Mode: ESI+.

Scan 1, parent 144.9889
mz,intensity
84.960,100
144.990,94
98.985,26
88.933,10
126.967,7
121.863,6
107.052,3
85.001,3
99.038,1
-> Reads as inorganic or metal-containing ion. Estimated probability 0.80. Elutes at 860 s.

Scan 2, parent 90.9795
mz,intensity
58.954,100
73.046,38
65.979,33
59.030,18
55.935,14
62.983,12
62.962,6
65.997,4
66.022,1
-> Reads as inorganic or metal-containing ion. Estimated probability 0.80. Elutes at 815 s.

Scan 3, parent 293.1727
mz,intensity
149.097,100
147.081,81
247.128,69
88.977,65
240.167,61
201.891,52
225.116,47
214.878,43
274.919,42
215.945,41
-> Unassigned. Elutes at 818 s.

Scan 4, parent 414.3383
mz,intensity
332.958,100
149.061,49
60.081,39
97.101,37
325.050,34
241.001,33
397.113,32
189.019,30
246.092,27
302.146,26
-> Ion formula probably C27H44NO2+. Some main peaks are unassigned, so the spectrum may be mixed. Elutes at 854 s.

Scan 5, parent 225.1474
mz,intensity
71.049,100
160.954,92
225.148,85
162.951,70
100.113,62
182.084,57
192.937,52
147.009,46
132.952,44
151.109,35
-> No confident match or formula. Elutes at 838 s.

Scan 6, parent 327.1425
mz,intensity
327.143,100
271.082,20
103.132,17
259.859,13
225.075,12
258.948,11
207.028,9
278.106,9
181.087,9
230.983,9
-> Ion formula probably C14H24NaO7+. Another ion of the same compound would help confirm this. Elutes at 807 s.

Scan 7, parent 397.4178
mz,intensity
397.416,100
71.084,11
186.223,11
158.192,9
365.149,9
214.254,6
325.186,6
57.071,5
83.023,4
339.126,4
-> Composition C25H53N2O+; not identified further. A better scan would help confirm this. Elutes at 851 s.

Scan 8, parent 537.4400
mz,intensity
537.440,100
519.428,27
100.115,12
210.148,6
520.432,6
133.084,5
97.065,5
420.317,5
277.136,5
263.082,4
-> Losses from the precursor: H2O to 519.428. Elutes at 810 s.

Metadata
Source: Mus musculus
Instrument: 6545 Q-TOF LC/MS
Study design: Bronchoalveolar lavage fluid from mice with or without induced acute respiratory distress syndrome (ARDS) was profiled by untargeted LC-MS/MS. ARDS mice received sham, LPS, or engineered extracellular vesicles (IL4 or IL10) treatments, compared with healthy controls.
Treatment: ARDS, sham treatment
Material: bronchoalveolar lavage fluid
Extract: chloroform-methanol-water (1:3:1)
Latitude and longitude as deposited: 40.00 N, 83.02 W
Health: ARDS
Data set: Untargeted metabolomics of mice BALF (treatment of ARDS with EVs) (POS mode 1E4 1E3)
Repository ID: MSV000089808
